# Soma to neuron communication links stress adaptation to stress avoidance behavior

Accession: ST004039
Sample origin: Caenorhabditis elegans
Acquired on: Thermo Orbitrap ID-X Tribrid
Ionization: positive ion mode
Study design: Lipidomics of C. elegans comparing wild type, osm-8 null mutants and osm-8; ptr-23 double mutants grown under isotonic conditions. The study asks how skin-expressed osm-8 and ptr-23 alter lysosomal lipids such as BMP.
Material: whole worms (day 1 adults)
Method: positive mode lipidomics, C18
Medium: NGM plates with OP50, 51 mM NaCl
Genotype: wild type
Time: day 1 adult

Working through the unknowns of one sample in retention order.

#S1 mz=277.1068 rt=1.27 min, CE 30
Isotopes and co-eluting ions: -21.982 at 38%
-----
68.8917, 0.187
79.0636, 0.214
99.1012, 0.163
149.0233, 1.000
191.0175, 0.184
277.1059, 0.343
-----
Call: Composition C15H17O5+; not identified further. A better scan would help confirm this. Confidence 0.96.
Assigned peaks: 149.0233 = C8H5O3+; 277.1059 = precursor

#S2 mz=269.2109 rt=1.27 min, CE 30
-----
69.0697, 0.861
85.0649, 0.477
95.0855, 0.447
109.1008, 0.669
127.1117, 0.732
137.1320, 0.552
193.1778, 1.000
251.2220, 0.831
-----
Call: Tentative composition C16H29O3+. Confidence 0.58. The spectrum may be mixed.
Assigned peaks: 69.0697 = C5H9+; 85.0649 = C5H9O+; 95.0855 = C7H11+; 109.1008 = C8H13+; 127.1117 = C8H15O+; 137.1320 = C10H17+

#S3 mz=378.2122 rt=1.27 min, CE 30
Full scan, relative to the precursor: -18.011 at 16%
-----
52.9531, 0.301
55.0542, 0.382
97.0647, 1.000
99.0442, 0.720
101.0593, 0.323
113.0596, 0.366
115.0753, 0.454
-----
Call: C17H32NO8+; most likely C17H28O8 as [M+NH4]+. No structure assigned. Confidence 0.88.
Assigned peaks: 55.0542 = C4H7+; 97.0647 = C6H9O+; 99.0442 = C5H7O2+; 101.0593 = C5H9O2+; 113.0596 = C6H9O2+; 115.0753 = C6H11O2+
Candidates for C17H28O8 [M+NH4]+, with the chance of each: C(OCC(COCC1CO1)(COCC1CO1)COCC1CO1)C1CO1: 0.28; CCC(=O)OCC(COC(=O)CC)(COC(=O)CC)COC(=O)CC: 0.05; something else: 0.67

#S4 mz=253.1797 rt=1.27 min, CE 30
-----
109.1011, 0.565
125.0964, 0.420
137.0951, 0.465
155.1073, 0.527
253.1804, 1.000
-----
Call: C15H25O3+; most likely C15H24O3 as [M+H]+. No structure assigned. Confidence 0.71.
Assigned peaks: 109.1011 = C8H13+; 125.0964 = C8H13O+; 137.0951 = C9H13O+; 155.1073 = C9H15O2+ (loss of C6H10O); 253.1804 = precursor

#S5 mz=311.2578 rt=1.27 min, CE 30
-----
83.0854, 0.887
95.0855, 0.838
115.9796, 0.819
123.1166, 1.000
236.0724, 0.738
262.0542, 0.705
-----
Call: Tentative composition C19H35O3+. Confidence 0.67. The spectrum may be mixed.
Assigned peaks: 83.0854 = C6H11+; 95.0855 = C7H11+; 123.1166 = C9H15+

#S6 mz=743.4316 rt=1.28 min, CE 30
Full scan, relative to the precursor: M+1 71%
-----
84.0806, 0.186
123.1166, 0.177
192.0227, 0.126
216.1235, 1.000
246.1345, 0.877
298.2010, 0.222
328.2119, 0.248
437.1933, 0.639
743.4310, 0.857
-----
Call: Fragments with one fitting formula: 123.1166 C9H15+, 84.0806 C5H10N+.

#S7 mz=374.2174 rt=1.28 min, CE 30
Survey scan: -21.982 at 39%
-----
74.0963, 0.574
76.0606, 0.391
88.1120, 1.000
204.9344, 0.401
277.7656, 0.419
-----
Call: Tentative composition C18H32NO7+. A better scan would help confirm this. Confidence 0.85.
Assigned peaks: 74.0963 = C4H12N+; 88.1120 = C5H14N+

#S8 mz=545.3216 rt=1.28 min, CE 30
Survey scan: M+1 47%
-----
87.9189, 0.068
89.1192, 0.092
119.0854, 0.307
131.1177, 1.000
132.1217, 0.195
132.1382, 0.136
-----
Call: Fragments with one fitting formula: 132.1382 C7H18NO+, 131.1177 C6H15N2O+, 119.0854 C9H11+. Candidate ion formulas, none certain: C30H45N2O7+ (66% of fragment height).

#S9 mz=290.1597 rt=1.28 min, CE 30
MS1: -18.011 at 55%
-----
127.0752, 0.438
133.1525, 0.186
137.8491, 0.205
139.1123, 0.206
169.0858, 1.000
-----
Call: Tentative composition C13H24NO6+. Confidence 0.85.
Assigned peaks: 127.0752 = C7H11O2+; 139.1123 = C9H15O+; 169.0858 = C9H13O3+

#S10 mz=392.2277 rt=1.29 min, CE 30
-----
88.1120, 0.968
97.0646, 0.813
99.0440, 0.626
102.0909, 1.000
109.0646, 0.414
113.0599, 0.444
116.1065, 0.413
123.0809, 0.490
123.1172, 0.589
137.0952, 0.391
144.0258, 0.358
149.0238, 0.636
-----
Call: Tentative composition C18H34NO8+. Confidence 0.74. The spectrum may be mixed.
Assigned peaks: 88.1120 = C5H14N+; 97.0646 = C6H9O+; 99.0440 = C5H7O2+; 102.0909 = C5H12NO+; 109.0646 = C7H9O+; 113.0599 = C6H9O2+; 116.1065 = C6H14NO+; 123.0809 = C8H11O+; 123.1172 = C9H15+; 137.0952 = C9H13O+; 149.0238 = C8H5O3+

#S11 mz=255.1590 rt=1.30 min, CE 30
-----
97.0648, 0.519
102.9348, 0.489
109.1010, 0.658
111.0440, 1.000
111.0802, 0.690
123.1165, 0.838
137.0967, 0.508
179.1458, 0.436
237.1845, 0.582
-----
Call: Tentative composition C14H23O4+. Confidence 0.65. The spectrum may be mixed.
Assigned peaks: 97.0648 = C6H9O+; 109.1010 = C8H13+; 111.0440 = C6H7O2+; 111.0802 = C7H11O+; 123.1165 = C9H15+; 137.0967 = C9H13O+

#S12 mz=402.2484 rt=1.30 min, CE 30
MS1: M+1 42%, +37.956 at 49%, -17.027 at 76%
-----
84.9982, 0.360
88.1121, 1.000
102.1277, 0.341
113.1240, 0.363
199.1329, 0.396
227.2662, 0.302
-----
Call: Tentative composition C20H36NO7+. This ion alone may not settle the call. Confidence 0.72.
Assigned peaks: 88.1121 = C5H14N+; 102.1277 = C6H16N+; 199.1329 = C11H19O3+

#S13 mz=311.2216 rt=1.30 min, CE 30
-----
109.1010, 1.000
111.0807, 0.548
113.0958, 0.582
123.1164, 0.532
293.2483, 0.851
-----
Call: Tentative composition C18H31O4+. Confidence 0.82. The spectrum may be mixed.
Assigned peaks: 109.1010 = C8H13+; 111.0807 = C7H11O+; 113.0958 = C7H13O+; 123.1164 = C9H15+

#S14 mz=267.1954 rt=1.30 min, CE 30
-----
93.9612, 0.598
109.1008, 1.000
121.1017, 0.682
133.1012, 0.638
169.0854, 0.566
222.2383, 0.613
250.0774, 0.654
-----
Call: Tentative composition C16H27O3+. Confidence 0.78. The spectrum may be mixed.
Assigned peaks: 109.1008 = C8H13+; 121.1017 = C9H13+; 133.1012 = C10H13+; 169.0854 = C9H13O3+ (loss of C7H14)
Candidates for C16H26O3 [M+H]+, with the chance of each: COC(=O)C=C(C)CCC=C(C)CCC1OC1(C)C: 0.41; something else: 0.59

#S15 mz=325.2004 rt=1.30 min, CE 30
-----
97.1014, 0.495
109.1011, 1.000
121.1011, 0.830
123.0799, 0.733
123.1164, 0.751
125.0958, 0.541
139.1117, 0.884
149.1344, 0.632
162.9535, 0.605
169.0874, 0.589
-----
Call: C18H29O5+; most likely C18H28O5 as [M+H]+. No structure assigned. A better scan would help confirm this. Confidence 0.73. The spectrum may be mixed.
Assigned peaks: 97.1014 = C7H13+; 109.1011 = C8H13+; 121.1011 = C9H13+; 123.0799 = C8H11O+; 123.1164 = C9H15+; 125.0958 = C8H13O+; 139.1117 = C9H15O+
Candidates for C18H28O5 [M+H]+, with the chance of each: Hymeglusin, CC(=CC(=O)O)C=C(C)CC(C)CCCCC1OC(=O)C1CO: 0.21; CC(C)=CCCC(C)=CCCC(C)=CCOC(C(=O)O)C(=O)O: 0.05; CC1CCC(O)(C(C)C)C2C=C(COC(=O)CC(=O)O)CCC12: 0.03; something else: 0.71

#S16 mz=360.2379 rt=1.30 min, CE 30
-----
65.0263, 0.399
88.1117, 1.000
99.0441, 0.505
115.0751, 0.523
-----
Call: Tentative composition C18H34NO6+. Confidence 0.53. The spectrum may be mixed.
Assigned peaks: 65.0263 = C4H3N+•; 88.1117 = C5H14N+; 99.0441 = C5H7O2+; 115.0751 = C6H11O2+
